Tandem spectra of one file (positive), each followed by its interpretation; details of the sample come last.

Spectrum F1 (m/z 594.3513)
104.107 -> 100 "C5H14NO+"
146.982 -> 21 "C2H5NaO4P+"
86.096 -> 17 "C5H12N+"
535.278 -> 14 "C27H45NaO7P+ loss of C3H9N"
184.073 -> 7
507.620 -> 1
93.070 -> 1
258.897 -> 1
91.054 -> 1
67.054 -> 1
143.072 -> 1
158.055 -> 1
-> Tentatively the lipid LPC 22:4 (C30H54NO7P, [M+Na]+). (p = 0.62). Eluted at 6.5 min.

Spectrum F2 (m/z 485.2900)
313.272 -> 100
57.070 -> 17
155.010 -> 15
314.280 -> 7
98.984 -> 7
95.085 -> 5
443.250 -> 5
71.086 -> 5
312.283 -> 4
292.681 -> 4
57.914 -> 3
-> Fragments with one fitting formula: 95.085 C7H11+, 57.070 C4H9+. Eluted at 6.5 min.

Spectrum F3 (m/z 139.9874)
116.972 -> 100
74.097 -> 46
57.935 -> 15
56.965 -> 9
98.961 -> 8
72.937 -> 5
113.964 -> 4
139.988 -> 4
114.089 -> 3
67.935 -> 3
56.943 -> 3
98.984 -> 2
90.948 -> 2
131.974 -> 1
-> Reads as inorganic or metal-containing ion. (p = 0.80). Eluted at 6.5 min.

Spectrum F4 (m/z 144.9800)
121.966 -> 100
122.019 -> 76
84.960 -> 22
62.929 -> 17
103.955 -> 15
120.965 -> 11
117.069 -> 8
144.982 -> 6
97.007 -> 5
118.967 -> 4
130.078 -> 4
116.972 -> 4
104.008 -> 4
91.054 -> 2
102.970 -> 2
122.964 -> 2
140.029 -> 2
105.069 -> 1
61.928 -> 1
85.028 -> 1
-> Reads as inorganic or metal-containing ion. (p = 0.80). Eluted at 6.5 min.

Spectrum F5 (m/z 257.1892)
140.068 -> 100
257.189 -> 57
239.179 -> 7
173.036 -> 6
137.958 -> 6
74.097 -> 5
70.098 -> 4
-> Ion formula C18H25O+; adduct and structure open. A better scan would help confirm this. Some main peaks are unassigned, so the spectrum may be mixed. Eluted at 6.6 min.

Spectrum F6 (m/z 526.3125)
341.304 -> 100 "C21H41O3+"
71.086 -> 16 "C5H11+"
57.070 -> 15 "C4H9+"
88.039 -> 13 "C3H6NO2+"
95.086 -> 9 "C7H11+"
85.101 -> 9 "C6H13+"
97.101 -> 8 "C7H13+"
340.293 -> 8
81.070 -> 7 "C6H9+"
342.308 -> 7
106.049 -> 7 "C3H8NO3+"
109.101 -> 6 "C8H13+"
83.085 -> 5 "C6H11+"
155.010 -> 5 "C3H8O5P+"
354.299 -> 5 "C21H40NO3+"
67.054 -> 5 "C5H7+"
285.278 -> 3
57.034 -> 3
339.288 -> 3
69.070 -> 2
98.984 -> 2
181.801 -> 2
103.075 -> 2
60.045 -> 2
115.971 -> 1
123.117 -> 1
319.310 -> 1
119.837 -> 1
-> Probably LPS 18:0, C24H48NO9P, as [M+H]+. (p = 0.73). Eluted at 6.6 min.

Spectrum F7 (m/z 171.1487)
171.149 -> 100 "C9H19N2O+ precursor"
89.071 -> 88 "C3H9N2O+ loss of C6H10"
72.045 -> 60 "C3H6NO+ loss of C6H13N"
148.977 -> 40
130.966 -> 18
83.085 -> 17 "C6H11+ loss of C3H8N2O"
89.940 -> 11
116.971 -> 10
125.961 -> 7
88.952 -> 7
107.950 -> 3
55.055 -> 3
128.951 -> 2
72.937 -> 2
144.998 -> 2
148.019 -> 2
139.987 -> 2
129.070 -> 2
156.093 -> 2
74.078 -> 1
-> Tentatively 3-Cyclohexyl-1,1-dimethylurea, CN(C)C(=O)NC1CCCCC1 (C9H18N2O, [M+H]+). (p = 0.59). Eluted at 6.6 min.
Candidates for C9H18N2O [M+H]+, with the chance of each: 3-Cyclohexyl-1,1-dimethylurea, CN(C)C(=O)NC1CCCCC1 0.59 | not listed 0.41

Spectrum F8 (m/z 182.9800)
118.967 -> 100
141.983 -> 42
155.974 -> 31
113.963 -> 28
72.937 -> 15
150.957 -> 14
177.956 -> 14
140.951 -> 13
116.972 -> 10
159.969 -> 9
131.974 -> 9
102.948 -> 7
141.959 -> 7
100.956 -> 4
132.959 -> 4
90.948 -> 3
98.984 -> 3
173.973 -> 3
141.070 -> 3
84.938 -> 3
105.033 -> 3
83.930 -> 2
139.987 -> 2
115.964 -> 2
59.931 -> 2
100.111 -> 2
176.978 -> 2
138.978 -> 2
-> Reads as inorganic or metal-containing ion. (p = 0.80). Eluted at 6.7 min.

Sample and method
Organism or sample type: Mus musculus
MS platform: Q Exactive
Preparation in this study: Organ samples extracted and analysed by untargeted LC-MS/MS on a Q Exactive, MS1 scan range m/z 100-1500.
Sex: female
Dataset: ABX 3D Mouse Plates 22-28
Repository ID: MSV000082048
